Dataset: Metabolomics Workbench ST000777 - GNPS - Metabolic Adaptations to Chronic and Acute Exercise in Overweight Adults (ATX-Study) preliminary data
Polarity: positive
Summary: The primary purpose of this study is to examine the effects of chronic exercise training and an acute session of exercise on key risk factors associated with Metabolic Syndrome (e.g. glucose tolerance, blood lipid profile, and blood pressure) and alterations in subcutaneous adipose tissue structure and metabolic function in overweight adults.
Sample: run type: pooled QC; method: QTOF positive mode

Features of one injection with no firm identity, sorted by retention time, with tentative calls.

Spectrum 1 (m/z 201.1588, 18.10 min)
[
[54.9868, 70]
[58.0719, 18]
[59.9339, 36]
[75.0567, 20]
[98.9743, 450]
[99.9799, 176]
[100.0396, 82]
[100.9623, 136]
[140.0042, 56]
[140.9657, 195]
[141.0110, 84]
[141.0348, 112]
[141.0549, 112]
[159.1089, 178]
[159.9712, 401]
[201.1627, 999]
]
Fragments with one fitting formula: 100.0396 C4H6NO2+. No confident formula. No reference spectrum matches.

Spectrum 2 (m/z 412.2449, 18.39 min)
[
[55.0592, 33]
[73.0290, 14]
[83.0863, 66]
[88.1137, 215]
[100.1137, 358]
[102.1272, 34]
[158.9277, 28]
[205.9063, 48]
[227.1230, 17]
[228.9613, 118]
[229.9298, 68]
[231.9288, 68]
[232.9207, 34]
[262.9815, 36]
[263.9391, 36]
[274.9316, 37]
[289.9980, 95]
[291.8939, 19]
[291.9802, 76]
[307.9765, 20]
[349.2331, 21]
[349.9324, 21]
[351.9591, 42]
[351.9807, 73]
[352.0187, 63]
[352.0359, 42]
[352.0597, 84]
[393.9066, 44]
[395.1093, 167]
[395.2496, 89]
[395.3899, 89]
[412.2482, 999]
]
Fragments with one fitting formula: 102.1272 C6H16N+, 83.0863 C6H11+. No confident formula. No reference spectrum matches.

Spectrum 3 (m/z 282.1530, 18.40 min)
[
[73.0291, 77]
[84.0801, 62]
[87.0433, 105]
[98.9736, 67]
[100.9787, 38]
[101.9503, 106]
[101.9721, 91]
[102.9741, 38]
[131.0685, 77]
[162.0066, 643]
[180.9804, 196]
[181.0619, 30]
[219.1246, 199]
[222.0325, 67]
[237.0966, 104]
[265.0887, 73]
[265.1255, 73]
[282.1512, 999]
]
Mass differences fit C2H7N to 237.0966. Fragments with one fitting formula: 87.0433 C4H7O2+, 84.0801 C5H10N+, 73.0291 C3H5O2+. No confident formula. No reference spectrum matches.

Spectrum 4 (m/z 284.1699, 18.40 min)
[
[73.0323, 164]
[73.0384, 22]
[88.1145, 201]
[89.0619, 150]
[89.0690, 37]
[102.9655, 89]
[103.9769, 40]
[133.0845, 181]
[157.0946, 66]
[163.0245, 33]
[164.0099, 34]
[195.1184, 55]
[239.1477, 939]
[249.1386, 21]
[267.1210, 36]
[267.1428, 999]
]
Ranked ion formulas (unconfirmed): C11H26NO7+ 0.45. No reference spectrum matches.

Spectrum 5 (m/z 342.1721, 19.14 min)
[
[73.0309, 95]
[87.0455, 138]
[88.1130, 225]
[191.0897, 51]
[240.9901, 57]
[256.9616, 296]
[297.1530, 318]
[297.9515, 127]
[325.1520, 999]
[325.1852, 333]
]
Mass differences fit CH3NO to 297.1530. Fragments with one fitting formula: 88.1130 C5H14N+. No confident formula. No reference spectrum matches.

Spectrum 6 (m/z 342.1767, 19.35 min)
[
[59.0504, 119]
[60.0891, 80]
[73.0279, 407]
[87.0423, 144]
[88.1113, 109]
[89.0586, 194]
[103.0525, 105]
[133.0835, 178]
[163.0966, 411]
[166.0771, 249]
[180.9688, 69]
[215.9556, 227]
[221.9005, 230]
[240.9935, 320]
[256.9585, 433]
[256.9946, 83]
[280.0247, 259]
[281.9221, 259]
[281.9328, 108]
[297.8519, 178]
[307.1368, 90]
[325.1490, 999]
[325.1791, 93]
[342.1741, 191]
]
Fragments with one fitting formula: 88.1113 C5H14N+, 73.0279 C3H5O2+. No confident formula. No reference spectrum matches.

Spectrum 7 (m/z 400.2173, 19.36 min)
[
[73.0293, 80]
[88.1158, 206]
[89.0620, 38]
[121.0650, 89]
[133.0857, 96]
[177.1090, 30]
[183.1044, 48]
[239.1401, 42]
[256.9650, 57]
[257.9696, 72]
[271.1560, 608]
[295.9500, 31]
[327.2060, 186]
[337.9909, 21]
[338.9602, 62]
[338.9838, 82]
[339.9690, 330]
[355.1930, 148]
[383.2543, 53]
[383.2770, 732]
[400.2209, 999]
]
Fragments with one fitting formula: 121.0650 C8H9O+, 73.0293 C3H5O2+. No confident formula. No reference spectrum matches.

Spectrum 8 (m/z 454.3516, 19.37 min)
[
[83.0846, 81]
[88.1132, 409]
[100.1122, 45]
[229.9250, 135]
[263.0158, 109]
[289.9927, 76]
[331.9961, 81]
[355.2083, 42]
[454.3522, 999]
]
Fragments with one fitting formula: 100.1122 C6H14N+, 83.0846 C6H11+. No confident formula. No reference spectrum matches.

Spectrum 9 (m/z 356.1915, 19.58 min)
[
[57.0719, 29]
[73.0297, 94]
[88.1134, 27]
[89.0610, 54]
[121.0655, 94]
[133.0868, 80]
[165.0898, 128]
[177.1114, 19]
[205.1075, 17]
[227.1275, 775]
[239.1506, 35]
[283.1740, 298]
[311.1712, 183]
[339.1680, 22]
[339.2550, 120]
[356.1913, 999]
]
Mass differences fit CH3NO to 311.1712. Fragments with one fitting formula: 133.0868 C6H13O3+, 121.0655 C8H9O+. Ranked ion formulas (unconfirmed): C14H30NO9+ 0.37. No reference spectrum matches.
